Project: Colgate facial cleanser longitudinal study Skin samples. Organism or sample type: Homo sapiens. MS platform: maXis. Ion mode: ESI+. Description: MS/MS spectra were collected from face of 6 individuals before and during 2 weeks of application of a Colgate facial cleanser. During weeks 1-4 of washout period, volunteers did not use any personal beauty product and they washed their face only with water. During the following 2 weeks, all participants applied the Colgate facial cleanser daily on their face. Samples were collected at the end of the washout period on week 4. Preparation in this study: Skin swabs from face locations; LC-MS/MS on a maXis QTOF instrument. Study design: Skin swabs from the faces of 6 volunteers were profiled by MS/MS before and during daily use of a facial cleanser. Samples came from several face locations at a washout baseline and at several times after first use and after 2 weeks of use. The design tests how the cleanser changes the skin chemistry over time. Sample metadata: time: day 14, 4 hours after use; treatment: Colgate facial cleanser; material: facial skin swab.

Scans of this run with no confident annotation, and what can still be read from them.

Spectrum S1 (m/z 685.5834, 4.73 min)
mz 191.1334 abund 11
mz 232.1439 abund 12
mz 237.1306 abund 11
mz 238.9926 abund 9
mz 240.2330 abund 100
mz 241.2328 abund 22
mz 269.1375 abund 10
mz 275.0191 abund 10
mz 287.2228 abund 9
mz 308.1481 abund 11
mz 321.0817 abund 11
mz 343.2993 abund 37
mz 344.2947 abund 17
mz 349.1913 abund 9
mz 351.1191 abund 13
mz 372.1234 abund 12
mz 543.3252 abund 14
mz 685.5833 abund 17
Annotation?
Ion formula probably C38H77N4O6+. This scan alone may not settle the call.
Ranked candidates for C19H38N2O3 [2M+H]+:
- Lauramidopropyl betaine, CCCCCCCCCCCC(=O)NCCC[N+](C)(C)CC(=O)[O-]: 0.30
- other: 0.70
Peak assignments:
- 232.1439 C13H18N3O+
- 240.2330 C15H30NO+
- 308.1481 C16H22NO5+
- 343.2993 C24H39O+
- 344.2947 C23H38NO+
- 685.5833 precursor

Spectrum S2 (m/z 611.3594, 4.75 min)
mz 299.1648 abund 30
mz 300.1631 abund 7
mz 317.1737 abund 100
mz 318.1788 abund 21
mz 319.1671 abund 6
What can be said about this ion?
Ion formula probably C28H60NaO8S2+.

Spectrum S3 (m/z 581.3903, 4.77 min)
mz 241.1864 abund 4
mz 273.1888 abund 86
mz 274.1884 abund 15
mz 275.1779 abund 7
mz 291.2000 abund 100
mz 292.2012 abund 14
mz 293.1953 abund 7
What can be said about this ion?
Ion formula probably C30H61O6S2+.
Peak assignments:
- 273.1888 C15H29O2S+
- 291.2000 C15H31O3S+

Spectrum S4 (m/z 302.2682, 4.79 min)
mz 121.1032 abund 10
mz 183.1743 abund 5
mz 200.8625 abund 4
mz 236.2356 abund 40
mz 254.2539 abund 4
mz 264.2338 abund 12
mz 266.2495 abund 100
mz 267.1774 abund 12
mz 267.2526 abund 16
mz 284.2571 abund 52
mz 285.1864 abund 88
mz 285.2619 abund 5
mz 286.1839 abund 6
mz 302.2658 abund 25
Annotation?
Likely formula C17H35NO3 ([M+H]+, ion C17H36NO3+).
Peak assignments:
- 183.1743 C12H23O+ loss of C5H13NO2
- 236.2356 C16H30N+ loss of CH6O3
- 266.2495 C17H32NO+ loss of 2 H2O
- 284.2571 C17H34NO2+ loss of H2O
- 302.2658 precursor

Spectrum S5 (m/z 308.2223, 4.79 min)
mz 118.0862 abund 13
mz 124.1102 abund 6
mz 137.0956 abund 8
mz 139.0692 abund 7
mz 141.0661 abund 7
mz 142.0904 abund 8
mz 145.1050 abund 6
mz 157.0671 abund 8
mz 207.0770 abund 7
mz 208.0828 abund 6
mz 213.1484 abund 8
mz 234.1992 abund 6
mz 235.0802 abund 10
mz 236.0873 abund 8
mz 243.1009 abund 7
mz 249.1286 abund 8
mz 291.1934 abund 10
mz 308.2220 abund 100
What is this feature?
Ion formula probably C18H30NO3+.

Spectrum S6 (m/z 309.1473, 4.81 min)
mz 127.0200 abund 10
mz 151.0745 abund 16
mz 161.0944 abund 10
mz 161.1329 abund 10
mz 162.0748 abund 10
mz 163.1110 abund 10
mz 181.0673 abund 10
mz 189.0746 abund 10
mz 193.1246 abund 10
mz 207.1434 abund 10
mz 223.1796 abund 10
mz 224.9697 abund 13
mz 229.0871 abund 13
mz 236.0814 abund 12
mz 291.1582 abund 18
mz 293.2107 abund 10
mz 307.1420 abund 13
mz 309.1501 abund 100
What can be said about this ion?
Ion formula probably C20H21O3+. This scan alone may not settle the call.

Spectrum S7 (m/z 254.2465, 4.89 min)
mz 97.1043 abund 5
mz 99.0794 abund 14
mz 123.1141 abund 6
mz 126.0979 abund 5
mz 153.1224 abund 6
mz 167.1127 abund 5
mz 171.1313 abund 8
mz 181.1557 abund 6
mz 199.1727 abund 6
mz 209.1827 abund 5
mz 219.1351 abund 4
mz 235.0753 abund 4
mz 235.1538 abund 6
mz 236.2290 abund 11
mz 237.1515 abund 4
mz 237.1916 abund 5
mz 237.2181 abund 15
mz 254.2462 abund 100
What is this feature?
Ion formula probably C16H32NO+. This scan alone may not settle the call.

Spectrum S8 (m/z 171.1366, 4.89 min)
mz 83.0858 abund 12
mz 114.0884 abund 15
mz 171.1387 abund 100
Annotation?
Ion formula probably C10H19O2+. This scan alone may not settle the call.

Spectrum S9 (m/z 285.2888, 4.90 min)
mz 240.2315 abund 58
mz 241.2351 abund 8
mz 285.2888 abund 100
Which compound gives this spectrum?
[M+H]+ of C17H36N2O; probably N-[3-(Dimethylamino)propyl]dodecanamide, CCCCCCCCCCCC(=O)NCCCN(C)C or a near isomer. Likely class: Fatty Acyls.
Ranked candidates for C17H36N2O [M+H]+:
- N-[3-(Dimethylamino)propyl]dodecanamide, CCCCCCCCCCCC(=O)NCCCN(C)C: 0.90
- other: 0.10
Peak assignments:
- 240.2315 C15H30NO+ loss of C2H7N
- 285.2888 precursor

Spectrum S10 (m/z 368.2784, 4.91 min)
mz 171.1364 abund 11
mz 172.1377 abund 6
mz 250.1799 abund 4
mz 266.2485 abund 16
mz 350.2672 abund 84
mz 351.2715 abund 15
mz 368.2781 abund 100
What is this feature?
Ion formula probably C21H38NO4+.
Peak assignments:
- 171.1364 C10H19O2+ loss of C11H19NO2
- 250.1799 C15H24NO2+ loss of C6H14O2
- 266.2485 C17H32NO+ loss of C4H6O3
- 350.2672 C21H36NO3+ loss of H2O
- 368.2781 precursor

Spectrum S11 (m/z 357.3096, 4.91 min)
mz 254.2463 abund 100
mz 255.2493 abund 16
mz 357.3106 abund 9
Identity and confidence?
Likely formula C20H40N2O3 ([M+H]+, ion C20H41N2O3+). This scan alone may not settle the call.
Ranked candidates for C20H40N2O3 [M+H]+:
- carboxymethyl-dimethyl-[3-(tridecanoylamino)propyl]azanium, CCCCCCCCCCCCC(=O)NCCC[N+](C)(C)CC(=O)[O-]: 0.14
- CCCCCCCCCCCCCC(=O)NCC[N+](C)(C)CC(=O)[O-] (in silico): 0.04
- other: 0.82
Peak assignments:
- 254.2463 C16H32NO+ loss of C4H9NO2
- 357.3106 precursor

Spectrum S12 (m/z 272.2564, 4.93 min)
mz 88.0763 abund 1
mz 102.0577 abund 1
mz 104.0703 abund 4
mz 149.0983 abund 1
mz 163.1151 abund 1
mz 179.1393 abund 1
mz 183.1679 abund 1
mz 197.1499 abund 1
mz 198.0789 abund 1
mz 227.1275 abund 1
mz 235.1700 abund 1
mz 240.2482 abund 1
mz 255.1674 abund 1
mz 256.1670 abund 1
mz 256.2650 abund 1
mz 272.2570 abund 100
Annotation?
Composition C16H34NO2+; not identified further. This scan alone may not settle the call.

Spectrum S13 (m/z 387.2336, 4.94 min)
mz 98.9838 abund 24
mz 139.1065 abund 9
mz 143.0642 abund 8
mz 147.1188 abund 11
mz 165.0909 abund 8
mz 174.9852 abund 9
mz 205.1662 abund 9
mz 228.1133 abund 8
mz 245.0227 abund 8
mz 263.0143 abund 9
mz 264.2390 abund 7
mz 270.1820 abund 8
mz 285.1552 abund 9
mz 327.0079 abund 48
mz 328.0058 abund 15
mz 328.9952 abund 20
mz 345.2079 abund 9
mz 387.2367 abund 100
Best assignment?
Composition C18H36NaO7+; not identified further. Another ion of the same compound would help confirm this.

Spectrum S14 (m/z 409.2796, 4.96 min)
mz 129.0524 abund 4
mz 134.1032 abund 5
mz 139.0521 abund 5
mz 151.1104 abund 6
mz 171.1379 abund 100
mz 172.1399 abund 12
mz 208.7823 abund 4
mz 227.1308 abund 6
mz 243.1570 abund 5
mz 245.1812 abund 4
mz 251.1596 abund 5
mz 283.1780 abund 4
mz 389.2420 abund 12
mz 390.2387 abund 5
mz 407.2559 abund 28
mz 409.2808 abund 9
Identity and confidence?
Likely formula C20H40O8 ([M+H]+, ion C20H41O8+). Likely class: Fatty Acyls. This scan alone may not settle the call.
Ranked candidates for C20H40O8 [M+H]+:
- CCCCCCCC(=O)OCCOCCOCCOCCOCCOCCO: 0.42
- other: 0.58
Peak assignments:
- 151.1104 C10H15O+
- 171.1379 C10H19O2+
- 409.2808 precursor

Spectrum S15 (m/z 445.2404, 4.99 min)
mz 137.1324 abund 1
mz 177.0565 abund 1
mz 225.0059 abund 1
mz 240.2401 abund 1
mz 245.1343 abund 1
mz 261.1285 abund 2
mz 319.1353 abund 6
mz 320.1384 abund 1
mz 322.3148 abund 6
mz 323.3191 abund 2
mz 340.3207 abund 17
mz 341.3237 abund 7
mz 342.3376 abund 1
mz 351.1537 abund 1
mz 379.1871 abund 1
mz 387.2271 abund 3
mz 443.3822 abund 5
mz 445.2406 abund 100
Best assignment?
Composition C20H38NaO9+; not identified further. This scan alone may not settle the call.

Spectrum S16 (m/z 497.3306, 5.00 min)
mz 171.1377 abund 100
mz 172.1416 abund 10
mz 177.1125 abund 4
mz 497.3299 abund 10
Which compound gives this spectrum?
Ion formula probably C24H49O10+.
Peak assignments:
- 171.1377 C10H19O2+
- 177.1125 C8H17O4+
- 497.3299 precursor

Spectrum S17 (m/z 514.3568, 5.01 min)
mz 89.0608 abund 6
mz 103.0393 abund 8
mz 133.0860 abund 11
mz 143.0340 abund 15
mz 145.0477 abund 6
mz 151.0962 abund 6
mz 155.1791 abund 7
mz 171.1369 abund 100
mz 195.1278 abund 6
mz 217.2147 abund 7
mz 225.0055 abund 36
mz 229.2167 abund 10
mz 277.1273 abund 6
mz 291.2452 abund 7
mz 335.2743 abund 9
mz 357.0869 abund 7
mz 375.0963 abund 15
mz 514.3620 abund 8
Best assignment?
Likely formula C24H48O10 ([M+NH4]+, ion C24H52NO10+). Likely class: Fatty Acyls. This scan alone may not settle the call.
Ranked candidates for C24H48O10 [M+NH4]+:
- CCCCCCCC(=O)OCCOCCOCCOCCOCCOCCOCCOCCO: 0.38
- CCCCC(CC)C(=O)OCCOCCOCCOCCOCCOCCOCCOCCO: 0.21
- other: 0.41
Peak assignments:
- 89.0608 C4H9O2+
- 103.0393 C4H7O3+
- 133.0860 C6H13O3+
- 143.0340 C6H7O4+
- 151.0962 C6H15O4+
- 155.1791 C11H23+
- 171.1369 C10H19O2+
- 217.2147 C13H29O2+
- 229.2167 C14H29O2+
- 277.1273 C12H21O7+
- 514.3620 precursor

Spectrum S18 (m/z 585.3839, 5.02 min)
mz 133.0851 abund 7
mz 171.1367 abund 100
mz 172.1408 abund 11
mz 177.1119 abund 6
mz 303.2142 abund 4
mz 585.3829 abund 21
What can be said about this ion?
[M+H]+ of C28H56O12; best candidate, uncertain: CCCCCCCC(=O)OCCOCCOCCOCCOCCOCCOCCOCCOCCOCCO.
Ranked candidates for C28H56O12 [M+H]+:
- CCCCCCCC(=O)OCCOCCOCCOCCOCCOCCOCCOCCOCCOCCO: 0.55
- CCCCC(CC)C(=O)OCCOCCOCCOCCOCCOCCOCCOCCOCCOCCO: 0.11
- other: 0.34
Peak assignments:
- 133.0851 C6H13O3+
- 171.1367 C10H19O2+
- 177.1119 C8H17O4+
- 303.2142 C16H31O5+
- 585.3829 precursor

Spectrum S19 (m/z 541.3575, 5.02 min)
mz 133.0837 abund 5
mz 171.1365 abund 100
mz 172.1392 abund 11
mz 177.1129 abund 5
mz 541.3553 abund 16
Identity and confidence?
[M+H]+ of C26H52O11; best candidate, uncertain: CCCCCCCC(=O)OCCOCCOCCOCCOCCOCCOCCOCCOCCO. Likely class: Fatty Acyls.
Ranked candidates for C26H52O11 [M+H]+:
- CCCCCCCC(=O)OCCOCCOCCOCCOCCOCCOCCOCCOCCO: 0.52
- CCCCC(CC)C(=O)OCCOCCOCCOCCOCCOCCOCCOCCOCCO: 0.14
- other: 0.34
Peak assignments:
- 171.1365 C10H19O2+
- 177.1129 C8H17O4+
- 541.3553 precursor

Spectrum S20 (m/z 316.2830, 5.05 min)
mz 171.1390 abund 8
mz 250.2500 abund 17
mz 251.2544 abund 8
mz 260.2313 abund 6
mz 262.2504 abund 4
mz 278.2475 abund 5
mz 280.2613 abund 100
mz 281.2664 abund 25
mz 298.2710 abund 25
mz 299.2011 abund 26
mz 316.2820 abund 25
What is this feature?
Likely formula C18H37NO3 ([M+H]+, ion C18H38NO3+).
Peak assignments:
- 171.1390 C10H19O2+ loss of C8H19NO
- 262.2504 C18H32N+ loss of 3 H2O
- 280.2613 C18H34NO+ loss of 2 H2O
- 316.2820 precursor

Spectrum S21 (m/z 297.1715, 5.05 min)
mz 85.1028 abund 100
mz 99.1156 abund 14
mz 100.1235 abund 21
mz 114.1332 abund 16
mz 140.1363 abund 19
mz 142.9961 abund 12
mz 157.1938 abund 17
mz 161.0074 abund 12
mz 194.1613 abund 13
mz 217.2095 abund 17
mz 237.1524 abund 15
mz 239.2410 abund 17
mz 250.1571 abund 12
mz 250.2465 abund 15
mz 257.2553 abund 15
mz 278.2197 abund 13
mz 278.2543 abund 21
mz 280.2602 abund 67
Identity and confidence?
By mass alone: 157.1938 C11H25+, 99.1156 C7H15+. No formula scored well. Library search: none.

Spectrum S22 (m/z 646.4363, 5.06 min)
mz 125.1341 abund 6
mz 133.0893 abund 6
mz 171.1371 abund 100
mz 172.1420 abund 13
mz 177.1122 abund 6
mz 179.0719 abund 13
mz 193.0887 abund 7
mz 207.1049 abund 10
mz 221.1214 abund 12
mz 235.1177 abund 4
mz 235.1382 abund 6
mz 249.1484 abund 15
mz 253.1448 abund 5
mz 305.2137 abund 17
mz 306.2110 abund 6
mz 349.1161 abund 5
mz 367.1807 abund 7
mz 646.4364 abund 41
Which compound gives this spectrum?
Ion formula probably C30H64NO13+. Another ion of the same compound would help confirm this.
Peak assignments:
- 171.1371 C10H19O2+
- 177.1122 C8H17O4+
- 235.1177 C10H19O6+
- 249.1484 C15H21O3+
- 253.1448 C14H21O4+
- 646.4364 precursor

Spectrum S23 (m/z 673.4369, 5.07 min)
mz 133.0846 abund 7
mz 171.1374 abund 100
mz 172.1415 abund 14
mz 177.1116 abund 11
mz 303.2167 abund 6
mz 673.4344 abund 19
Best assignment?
[M+H]+ of C32H64O14; best candidate, uncertain: CCCCCCCC(=O)OCCOCCOCCOCCOCCOCCOCCOCCOCCOCCOCCOCCO. Likely class: Fatty Acyls.
Ranked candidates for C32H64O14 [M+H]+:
- CCCCCCCC(=O)OCCOCCOCCOCCOCCOCCOCCOCCOCCOCCOCCOCCO: 0.67
- CCCCC(CC)C(=O)OCCOCCOCCOCCOCCOCCOCCOCCOCCOCCOCCOCCO: 0.08
- other: 0.25
Peak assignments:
- 133.0846 C6H13O3+
- 171.1374 C10H19O2+
- 177.1116 C8H17O4+
- 303.2167 C16H31O5+
- 673.4344 precursor

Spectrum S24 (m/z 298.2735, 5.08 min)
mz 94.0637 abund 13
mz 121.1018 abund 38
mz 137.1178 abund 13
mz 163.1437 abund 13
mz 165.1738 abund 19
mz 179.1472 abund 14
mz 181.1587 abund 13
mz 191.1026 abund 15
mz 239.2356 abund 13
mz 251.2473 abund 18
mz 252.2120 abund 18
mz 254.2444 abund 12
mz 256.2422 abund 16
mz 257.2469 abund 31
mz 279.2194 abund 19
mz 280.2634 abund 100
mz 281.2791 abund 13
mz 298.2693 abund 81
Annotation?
Losses from the precursor: H2O to 280.2634. Formula candidates: C18H36NO2+ (42% of fragment height). If right, neutral C18H35NO2, [M+H]+. Assuming C18H36NO2+: fragment formulas: 280.2634 C18H34NO+, 257.2469 C16H33O2+, 239.2356 C16H31O+, 181.1587 C12H21O+, 121.1018 C9H13+, 94.0637 C6H8N+. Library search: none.

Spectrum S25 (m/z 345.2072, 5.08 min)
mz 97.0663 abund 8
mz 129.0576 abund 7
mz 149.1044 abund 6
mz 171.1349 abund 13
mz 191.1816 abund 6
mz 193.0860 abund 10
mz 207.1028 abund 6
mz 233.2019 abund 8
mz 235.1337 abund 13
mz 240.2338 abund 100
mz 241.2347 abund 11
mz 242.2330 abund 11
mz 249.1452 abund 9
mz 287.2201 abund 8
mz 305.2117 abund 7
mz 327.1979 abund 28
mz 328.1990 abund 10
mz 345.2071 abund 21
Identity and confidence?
Ion formula probably C21H29O4+. This scan alone may not settle the call. Some main peaks are unassigned, so the spectrum may be mixed.
